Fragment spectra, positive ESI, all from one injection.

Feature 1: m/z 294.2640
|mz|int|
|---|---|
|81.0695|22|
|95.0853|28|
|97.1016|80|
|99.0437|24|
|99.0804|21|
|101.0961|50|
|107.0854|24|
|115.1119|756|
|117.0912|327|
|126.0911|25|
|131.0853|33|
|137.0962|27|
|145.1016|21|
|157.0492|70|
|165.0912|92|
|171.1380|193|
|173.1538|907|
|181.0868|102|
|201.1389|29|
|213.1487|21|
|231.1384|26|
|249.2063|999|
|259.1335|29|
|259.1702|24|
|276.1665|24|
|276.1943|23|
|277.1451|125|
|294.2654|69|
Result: Ion C15H36NO4+, likely [M+NH4]+ of C15H32O4; structure open. Eluted at 8.2 min.
Assigned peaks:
  294.2654 = C15H36NO4+ (precursor)
  249.2063 = C13H29O4+ (loss of C2H7N)
  117.0912 = C6H13O2+
  115.1119 = C7H15O+
  101.0961 = C6H13O+
  97.1016 = C7H13+
Structure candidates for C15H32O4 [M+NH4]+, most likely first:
  1-[2-[2-(2-ethoxypropoxy)propoxy]propoxy]butane, CCCCOCC(C)OCC(C)OCC(C)OCC, p=0.11
  something else, p=0.89

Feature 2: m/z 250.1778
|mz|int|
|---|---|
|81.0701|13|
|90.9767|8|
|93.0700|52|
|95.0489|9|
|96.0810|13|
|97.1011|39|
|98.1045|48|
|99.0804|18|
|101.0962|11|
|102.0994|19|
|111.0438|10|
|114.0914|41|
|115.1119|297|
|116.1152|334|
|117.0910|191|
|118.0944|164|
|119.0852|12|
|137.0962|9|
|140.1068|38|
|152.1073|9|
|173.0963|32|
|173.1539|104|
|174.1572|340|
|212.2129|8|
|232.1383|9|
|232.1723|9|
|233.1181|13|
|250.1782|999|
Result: The ion is C13H25NNaO2+. This ion alone may not settle the call. Eluted at 8.2 min.

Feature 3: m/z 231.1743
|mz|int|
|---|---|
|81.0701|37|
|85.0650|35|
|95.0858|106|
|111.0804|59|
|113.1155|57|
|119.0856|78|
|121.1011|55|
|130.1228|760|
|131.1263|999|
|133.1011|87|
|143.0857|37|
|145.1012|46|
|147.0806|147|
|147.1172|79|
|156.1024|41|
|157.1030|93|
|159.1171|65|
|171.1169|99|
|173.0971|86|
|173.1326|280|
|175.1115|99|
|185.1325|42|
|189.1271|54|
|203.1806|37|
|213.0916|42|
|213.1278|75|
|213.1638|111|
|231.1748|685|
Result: The ion is C16H23O+. Some main peaks are unassigned, so the spectrum may be mixed. Eluted at 8.3 min.

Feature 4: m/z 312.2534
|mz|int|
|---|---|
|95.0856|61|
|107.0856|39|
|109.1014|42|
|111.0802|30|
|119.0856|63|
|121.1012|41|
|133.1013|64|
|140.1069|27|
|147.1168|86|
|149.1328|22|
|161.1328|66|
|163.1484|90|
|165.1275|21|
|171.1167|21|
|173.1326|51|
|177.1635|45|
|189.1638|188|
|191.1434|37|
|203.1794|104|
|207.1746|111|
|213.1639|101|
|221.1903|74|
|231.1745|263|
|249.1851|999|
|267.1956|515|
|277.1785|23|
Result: Ion C18H34NO3+, likely [M+NH4]+ of C18H30O3; structure open. Eluted at 8.3 min.
Assigned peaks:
  267.1956 = C16H27O3+ (loss of C2H7N)
  249.1851 = C16H25O2+ (loss of C2H9NO)
  231.1745 = C16H23O+ (loss of C2H11NO2)
  221.1903 = C15H25O+ (loss of C3H9NO2)
  213.1639 = C16H21+ (loss of C2H13NO3)
  207.1746 = C14H23O+
  203.1794 = C15H23+
  177.1635 = C13H21+
  163.1484 = C12H19+
  161.1328 = C12H17+
  147.1168 = C11H15+
  133.1013 = C10H13+
  121.1012 = C9H13+
  119.0856 = C9H11+
  109.1014 = C8H13+
  95.0856 = C7H11+

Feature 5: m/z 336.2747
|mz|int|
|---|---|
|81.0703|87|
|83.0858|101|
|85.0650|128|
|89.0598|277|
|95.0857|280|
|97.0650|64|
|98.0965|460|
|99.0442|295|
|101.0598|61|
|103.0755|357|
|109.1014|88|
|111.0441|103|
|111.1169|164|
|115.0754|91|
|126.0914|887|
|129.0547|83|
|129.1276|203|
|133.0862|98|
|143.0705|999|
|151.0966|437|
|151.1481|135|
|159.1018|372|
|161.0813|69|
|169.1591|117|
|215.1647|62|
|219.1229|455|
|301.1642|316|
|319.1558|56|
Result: Tentative composition C17H38NO5+. Eluted at 8.4 min.
Assigned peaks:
  169.1591 = C11H21O+
  161.0813 = C7H13O4+
  159.1018 = C8H15O3+
  151.1481 = C11H19+
  151.0966 = C6H15O4+
  143.0705 = C7H11O3+
  129.1276 = C8H17O+
  129.0547 = C6H9O3+
  126.0914 = C7H12NO+
  115.0754 = C6H11O2+
  111.1169 = C8H15+
  111.0441 = C6H7O2+
  109.1014 = C8H13+
  103.0755 = C5H11O2+
  101.0598 = C5H9O2+
  99.0442 = C5H7O2+
  98.0965 = C6H12N+
  97.0650 = C6H9O+
  95.0857 = C7H11+
  85.0650 = C5H9O+
  83.0858 = C6H11+
  81.0703 = C6H9+

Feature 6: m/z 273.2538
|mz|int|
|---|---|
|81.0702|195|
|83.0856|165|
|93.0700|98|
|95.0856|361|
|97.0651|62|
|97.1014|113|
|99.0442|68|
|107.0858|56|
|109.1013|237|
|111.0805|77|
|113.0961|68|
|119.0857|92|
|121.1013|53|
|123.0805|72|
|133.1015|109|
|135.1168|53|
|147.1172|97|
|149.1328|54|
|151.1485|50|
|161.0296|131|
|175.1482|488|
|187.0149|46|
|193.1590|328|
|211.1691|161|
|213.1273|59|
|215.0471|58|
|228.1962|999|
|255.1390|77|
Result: Formula candidates: C15H33N2O2+ 0.11. Losses from the precursor: C2H7N to 228.1962. Fragments with one fitting formula: 151.1485 C11H19+, 113.0961 C7H13O+, 109.1013 C8H13+, 97.1014 C7H13+, 95.0856 C7H11+, 83.0856 C6H11+, 81.0702 C6H9+. Eluted at 8.4 min.

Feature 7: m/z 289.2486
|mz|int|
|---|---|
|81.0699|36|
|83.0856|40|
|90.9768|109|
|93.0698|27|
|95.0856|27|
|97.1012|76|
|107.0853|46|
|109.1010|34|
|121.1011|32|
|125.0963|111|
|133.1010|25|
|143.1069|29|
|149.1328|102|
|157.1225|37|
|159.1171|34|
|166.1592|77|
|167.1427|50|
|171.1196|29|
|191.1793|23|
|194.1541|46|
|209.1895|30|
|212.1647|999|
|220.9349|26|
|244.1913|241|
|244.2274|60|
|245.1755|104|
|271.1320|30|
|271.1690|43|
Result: Tentative composition C15H33N2O3+. Eluted at 8.4 min.
Assigned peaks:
  244.2274 = C14H30NO2+ (loss of CH3NO)
  244.1913 = C13H26NO3+ (loss of C2H7N)
  212.1647 = C12H22NO2+ (loss of C3H11NO)
  194.1541 = C12H20NO+ (loss of C3H13NO2)
  149.1328 = C11H17+
  125.0963 = C8H13O+
  107.0853 = C8H11+
  97.1012 = C7H13+

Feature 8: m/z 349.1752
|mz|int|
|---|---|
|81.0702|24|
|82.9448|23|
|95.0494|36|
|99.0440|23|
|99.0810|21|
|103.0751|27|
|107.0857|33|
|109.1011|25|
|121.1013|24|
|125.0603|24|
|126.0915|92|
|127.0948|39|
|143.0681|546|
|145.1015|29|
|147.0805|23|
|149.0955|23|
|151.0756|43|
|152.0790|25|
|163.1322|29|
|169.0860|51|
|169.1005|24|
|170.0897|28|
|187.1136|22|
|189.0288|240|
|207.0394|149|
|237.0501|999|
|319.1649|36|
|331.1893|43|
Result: Tentative composition C14H31NaO6P+. Eluted at 8.4 min.
Assigned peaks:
  237.0501 = C6H15NaO6P+
  207.0394 = C5H13NaO5P+
  189.0288 = C5H11NaO4P+
  169.0860 = C9H13O3+
  151.0756 = C9H11O2+
  143.0681 = C5H12NaO3+

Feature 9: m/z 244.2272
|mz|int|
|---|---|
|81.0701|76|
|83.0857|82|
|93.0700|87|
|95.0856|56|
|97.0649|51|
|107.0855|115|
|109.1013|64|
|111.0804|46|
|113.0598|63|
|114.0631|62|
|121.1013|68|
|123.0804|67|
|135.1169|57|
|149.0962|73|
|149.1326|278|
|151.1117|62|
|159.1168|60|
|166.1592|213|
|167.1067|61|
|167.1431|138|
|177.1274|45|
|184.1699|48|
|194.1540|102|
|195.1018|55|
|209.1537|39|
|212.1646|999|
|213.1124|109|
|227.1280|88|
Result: The ion is C14H30NO2+. Some main peaks are unassigned, so the spectrum may be mixed. Eluted at 8.4 min.

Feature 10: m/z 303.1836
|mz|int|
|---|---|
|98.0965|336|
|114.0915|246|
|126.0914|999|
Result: Fragments with one fitting formula: 126.0914 C7H12NO+, 114.0915 C6H12NO+, 98.0965 C6H12N+. Eluted at 8.4 min.

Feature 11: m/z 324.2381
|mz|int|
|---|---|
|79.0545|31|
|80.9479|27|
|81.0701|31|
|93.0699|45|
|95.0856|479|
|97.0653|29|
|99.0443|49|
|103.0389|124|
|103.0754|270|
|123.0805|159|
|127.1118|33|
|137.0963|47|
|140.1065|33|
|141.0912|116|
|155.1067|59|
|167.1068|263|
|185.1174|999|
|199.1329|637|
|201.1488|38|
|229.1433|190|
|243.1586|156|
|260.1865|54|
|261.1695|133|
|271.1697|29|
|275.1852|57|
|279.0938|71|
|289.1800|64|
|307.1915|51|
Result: Ion C15H34NO6+, likely [M+NH4]+ of C15H30O6; structure open. Eluted at 8.5 min.
Assigned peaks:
  275.1852 = C14H27O5+ (loss of CH7NO)
  261.1695 = C13H25O5+ (loss of C2H9NO)
  260.1865 = C13H26NO4+ (loss of C2H8O2)
  243.1586 = C13H23O4+ (loss of C2H11NO2)
  229.1433 = C12H21O4+ (loss of C3H13NO2)
  167.1068 = C10H15O2+
  155.1067 = C9H15O2+
  141.0912 = C8H13O2+
  137.0963 = C9H13O+
  123.0805 = C8H11O+
  103.0754 = C5H11O2+
  103.0389 = C4H7O3+
  99.0443 = C5H7O2+
  95.0856 = C7H11+
  93.0699 = C7H9+

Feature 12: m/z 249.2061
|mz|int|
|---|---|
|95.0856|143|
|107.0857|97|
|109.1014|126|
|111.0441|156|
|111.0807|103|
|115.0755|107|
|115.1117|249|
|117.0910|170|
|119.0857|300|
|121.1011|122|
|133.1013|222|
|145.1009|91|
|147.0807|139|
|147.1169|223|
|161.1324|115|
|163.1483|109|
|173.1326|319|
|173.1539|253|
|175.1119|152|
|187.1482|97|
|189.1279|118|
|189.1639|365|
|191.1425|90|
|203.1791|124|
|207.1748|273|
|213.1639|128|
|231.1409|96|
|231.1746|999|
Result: Tentative composition C13H29O4+. This scan alone may not settle the call. Eluted at 8.5 min.

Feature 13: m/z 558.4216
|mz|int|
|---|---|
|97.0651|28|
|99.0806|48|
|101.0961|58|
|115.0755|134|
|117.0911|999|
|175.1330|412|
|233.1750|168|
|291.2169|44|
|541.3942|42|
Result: [M+NH4]+ of C27H56O10; best candidate, uncertain: PPG (9), CC(O)COC(C)COC(C)COC(C)COC(C)COC(C)COC(C)COC(C)COC(C)CO. Likely class: Organooxygen compounds. Eluted at 8.5 min.
Assigned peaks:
  541.3942 = C27H57O10+ (loss of NH3)
  291.2169 = C15H31O5+
  233.1750 = C12H25O4+
  175.1330 = C9H19O3+
  117.0911 = C6H13O2+
  115.0755 = C6H11O2+
  101.0961 = C6H13O+
  99.0806 = C6H11O+
Structure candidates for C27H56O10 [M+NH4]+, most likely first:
  PPG (9), CC(O)COC(C)COC(C)COC(C)COC(C)COC(C)COC(C)COC(C)COC(C)CO, p=0.67
  something else, p=0.33

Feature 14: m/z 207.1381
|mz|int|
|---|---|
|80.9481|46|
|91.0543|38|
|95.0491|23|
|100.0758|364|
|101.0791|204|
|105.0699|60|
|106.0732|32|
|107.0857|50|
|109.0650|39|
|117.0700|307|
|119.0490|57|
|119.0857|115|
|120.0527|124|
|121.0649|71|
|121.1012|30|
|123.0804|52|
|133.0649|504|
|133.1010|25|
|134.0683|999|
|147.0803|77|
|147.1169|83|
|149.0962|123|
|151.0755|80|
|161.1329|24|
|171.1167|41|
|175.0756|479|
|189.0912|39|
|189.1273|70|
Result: Ion C13H19O2+, likely [M+H]+ of C13H18O2; structure open. Eluted at 8.6 min.

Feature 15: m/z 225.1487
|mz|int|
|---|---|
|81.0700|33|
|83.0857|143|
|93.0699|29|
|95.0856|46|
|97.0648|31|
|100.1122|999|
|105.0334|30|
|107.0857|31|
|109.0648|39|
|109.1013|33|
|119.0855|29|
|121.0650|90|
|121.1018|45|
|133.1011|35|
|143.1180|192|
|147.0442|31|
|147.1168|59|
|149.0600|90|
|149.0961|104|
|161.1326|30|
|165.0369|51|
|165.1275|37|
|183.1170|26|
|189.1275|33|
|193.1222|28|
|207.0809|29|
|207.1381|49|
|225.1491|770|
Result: Ion C13H21O3+, likely [M+H]+ of C13H20O3; structure open. Eluted at 8.6 min.

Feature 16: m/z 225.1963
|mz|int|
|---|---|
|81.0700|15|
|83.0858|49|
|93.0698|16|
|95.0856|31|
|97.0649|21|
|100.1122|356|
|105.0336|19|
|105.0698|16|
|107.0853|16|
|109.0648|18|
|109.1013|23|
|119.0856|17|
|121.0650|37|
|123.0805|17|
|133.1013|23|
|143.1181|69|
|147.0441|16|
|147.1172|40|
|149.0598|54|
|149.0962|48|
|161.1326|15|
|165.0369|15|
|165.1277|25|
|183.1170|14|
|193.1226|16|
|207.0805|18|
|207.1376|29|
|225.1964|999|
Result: [M+H]+ of C13H24N2O; best candidate, uncertain: Dicyclohexylurea, O=C(NC1CCCCC1)NC1CCCCC1. Eluted at 8.6 min.
Assigned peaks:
  225.1964 = C13H25N2O+ (precursor)
  165.1277 = C11H17O+ (loss of C2H8N2)
  161.1326 = C12H17+ (loss of CH8N2O)
  147.1172 = C11H15+ (loss of C2H10N2O)
  143.1181 = C7H15N2O+ (loss of C6H10)
  133.1013 = C10H13+ (loss of C3H12N2O)
  123.0805 = C8H11O+
  121.0650 = C8H9O+
  119.0856 = C9H11+
  109.1013 = C8H13+
  109.0648 = C7H9O+
  107.0853 = C8H11+
  105.0698 = C8H9+
  105.0336 = C7H5O+
  100.1122 = C6H14N+
  97.0649 = C6H9O+
  95.0856 = C7H11+
  93.0698 = C7H9+
  83.0858 = C6H11+
  81.0700 = C6H9+
Structure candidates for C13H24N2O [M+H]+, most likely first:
  Dicyclohexylurea, O=C(NC1CCCCC1)NC1CCCCC1, p=0.69
  something else, p=0.31

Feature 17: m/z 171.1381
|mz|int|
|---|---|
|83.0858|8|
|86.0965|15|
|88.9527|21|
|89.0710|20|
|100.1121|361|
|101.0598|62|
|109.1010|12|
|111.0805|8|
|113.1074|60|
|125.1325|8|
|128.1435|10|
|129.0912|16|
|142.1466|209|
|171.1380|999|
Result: Ion C10H19O2+, likely [M+H]+ of C10H18O2; structure open. Eluted at 8.7 min.

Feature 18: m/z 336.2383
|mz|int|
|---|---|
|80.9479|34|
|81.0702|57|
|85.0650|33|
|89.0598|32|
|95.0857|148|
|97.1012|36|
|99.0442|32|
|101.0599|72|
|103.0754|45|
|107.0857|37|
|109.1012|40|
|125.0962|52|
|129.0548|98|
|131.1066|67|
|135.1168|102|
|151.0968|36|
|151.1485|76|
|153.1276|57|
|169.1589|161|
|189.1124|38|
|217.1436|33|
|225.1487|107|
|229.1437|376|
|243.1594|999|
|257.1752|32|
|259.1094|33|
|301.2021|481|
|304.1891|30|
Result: Ion C16H34NO6+, likely [M+NH4]+ of C16H30O6; structure open. Eluted at 8.7 min.
Assigned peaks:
  301.2021 = C16H29O5+ (loss of H2O + NH3)
  243.1594 = C13H23O4+ (loss of C3H11NO2)
  225.1487 = C13H21O3+
  169.1589 = C11H21O+
  153.1276 = C10H17O+
  151.1485 = C11H19+
  135.1168 = C10H15+
  131.1066 = C7H15O2+
  129.0548 = C6H9O3+
  125.0962 = C8H13O+
  103.0754 = C5H11O2+
  101.0599 = C5H9O2+
  95.0857 = C7H11+
  81.0702 = C6H9+

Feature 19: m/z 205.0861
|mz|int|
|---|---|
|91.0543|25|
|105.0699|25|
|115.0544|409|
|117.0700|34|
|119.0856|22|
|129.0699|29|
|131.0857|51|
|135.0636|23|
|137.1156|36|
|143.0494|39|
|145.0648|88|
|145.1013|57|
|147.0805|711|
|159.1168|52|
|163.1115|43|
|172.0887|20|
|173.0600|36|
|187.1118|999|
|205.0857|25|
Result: The ion is C12H13O3+. Eluted at 8.8 min.
Assigned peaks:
  205.0857 = C12H13O3+ (precursor)
  147.0805 = C10H11O+ (loss of C2H2O2)
  145.0648 = C10H9O+ (loss of C2H4O2)
  131.0857 = C10H11+ (loss of C2H2O3)
  115.0544 = C9H7+ (loss of C3H6O3)

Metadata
Source given for the study: environmental samples
Acquired on: Q Exactive
Sample: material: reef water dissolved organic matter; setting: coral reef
Data set: Moorea2021 Diel PearlJam Recharge
Keywords: Coral reefs, DOM
